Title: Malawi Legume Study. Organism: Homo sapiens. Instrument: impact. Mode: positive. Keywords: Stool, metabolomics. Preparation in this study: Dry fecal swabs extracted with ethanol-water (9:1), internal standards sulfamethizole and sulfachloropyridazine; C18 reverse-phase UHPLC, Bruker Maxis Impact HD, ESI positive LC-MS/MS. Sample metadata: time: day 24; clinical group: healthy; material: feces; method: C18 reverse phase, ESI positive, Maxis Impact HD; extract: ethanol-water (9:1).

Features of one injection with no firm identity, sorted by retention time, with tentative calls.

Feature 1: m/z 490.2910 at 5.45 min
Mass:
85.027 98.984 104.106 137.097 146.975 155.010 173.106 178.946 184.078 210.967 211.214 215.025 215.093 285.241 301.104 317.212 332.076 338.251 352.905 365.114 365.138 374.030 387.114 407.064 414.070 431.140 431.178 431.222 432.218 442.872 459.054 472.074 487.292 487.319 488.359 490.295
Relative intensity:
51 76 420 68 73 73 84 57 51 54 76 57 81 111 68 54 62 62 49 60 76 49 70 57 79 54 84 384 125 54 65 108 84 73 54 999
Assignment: A weak lead: LPC 14:0, C22H46NO7P, [M+Na]+.

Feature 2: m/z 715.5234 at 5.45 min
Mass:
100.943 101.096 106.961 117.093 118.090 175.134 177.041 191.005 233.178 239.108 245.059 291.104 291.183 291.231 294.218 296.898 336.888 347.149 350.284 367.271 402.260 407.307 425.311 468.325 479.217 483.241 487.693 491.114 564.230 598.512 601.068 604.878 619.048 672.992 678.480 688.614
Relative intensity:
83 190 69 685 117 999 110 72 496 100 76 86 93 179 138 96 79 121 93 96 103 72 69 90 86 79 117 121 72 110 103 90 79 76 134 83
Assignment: Ion formula probably C36H75O13+. Confidence 0.56.
Peaks: 425.311 C21H45O8+; 367.271 C18H39O7+; 291.231 C19H31O2+; 291.183 C14H27O6+; 239.108 C16H15O2+; 233.178 C12H25O4+; 191.005 C2H7O10+; 177.041 C6H9O6+; 175.134 C9H19O3+; 117.093 C6H13O2+; 101.096 C6H13O+
Structure candidates for C36H74O13 [M+H]+, most likely first: 30% PPG (12), CC(O)COC(C)COC(C)COC(C)COC(C)COC(C)COC(C)COC(C)COC(C)COC(C)COC(C)COC(C)CO; 6% COCCOCCCOCCCOCCCOCCCOCCCOCCCOCCCOCCCOCCCOCCCOCCCO; 4% OCCCOCCCOCCCOCCCOCCCOCCCOCCCOCCCOCCCOCCCOCCCOCCCO; 60% none of these

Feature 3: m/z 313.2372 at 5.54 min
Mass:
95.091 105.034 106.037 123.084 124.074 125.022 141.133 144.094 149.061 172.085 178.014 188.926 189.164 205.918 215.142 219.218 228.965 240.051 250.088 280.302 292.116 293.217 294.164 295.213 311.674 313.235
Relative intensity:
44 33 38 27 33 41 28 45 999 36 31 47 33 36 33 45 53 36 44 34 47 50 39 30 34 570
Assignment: Ion formula probably C18H33O4+. A better scan would help confirm this. Confidence 0.84.
Peaks: 313.235 C18H33O4+ precursor; 149.061 C9H9O2+

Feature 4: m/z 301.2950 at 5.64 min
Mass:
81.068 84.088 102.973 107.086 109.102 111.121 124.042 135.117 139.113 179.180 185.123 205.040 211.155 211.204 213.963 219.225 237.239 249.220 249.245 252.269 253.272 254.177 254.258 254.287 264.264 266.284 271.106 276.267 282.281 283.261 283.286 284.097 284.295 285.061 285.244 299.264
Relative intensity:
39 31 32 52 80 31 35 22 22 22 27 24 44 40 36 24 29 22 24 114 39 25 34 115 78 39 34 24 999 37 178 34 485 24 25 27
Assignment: Ion formula probably C18H38NO2+. The selected precursor is its M+1 isotope peak. Confidence 0.77.

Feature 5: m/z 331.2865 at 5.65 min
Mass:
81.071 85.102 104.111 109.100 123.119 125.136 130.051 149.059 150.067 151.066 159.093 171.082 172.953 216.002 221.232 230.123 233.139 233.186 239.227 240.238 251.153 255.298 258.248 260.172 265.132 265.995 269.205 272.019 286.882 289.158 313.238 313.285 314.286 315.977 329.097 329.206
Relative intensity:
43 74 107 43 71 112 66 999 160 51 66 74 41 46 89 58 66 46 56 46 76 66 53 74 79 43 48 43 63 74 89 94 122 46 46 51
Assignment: Composition C19H39O4+; not identified further. A better scan would help confirm this.

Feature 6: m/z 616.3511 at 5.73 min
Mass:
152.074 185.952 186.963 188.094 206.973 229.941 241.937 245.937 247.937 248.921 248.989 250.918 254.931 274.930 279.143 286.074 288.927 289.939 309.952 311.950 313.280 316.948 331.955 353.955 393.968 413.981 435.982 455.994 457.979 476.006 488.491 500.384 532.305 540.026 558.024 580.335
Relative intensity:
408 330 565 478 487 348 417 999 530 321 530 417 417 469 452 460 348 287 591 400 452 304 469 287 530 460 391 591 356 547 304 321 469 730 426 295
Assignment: Ion formula probably C27H55NO12P+. A better scan would help confirm this.

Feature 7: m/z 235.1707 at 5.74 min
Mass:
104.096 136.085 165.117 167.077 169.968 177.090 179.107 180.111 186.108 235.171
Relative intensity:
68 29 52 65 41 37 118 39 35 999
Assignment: Likely formula C15H22O2 ([M+H]+, ion C15H23O2+).

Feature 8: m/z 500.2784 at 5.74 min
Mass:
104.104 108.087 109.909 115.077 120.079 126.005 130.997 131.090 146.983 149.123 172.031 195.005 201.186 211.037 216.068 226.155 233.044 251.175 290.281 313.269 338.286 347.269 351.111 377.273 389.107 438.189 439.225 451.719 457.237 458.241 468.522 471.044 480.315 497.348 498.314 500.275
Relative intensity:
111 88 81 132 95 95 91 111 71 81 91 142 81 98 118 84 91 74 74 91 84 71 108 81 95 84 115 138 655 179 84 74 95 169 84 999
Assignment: A weak lead: LPE 18:2, C23H44NO7P, [M+Na]+. A better scan would help confirm this. Confidence 0.69.
Peaks: 500.275 C23H44NNaO7P+ precursor; 457.237 C21H39NaO7P+; 439.225 C21H37NaO6P+; 347.269 C19H40O3P+; 290.281 C18H37NNa+; 201.186 C12H25O2+; 120.079 C6H11NNa+; 115.077 C6H11O2+
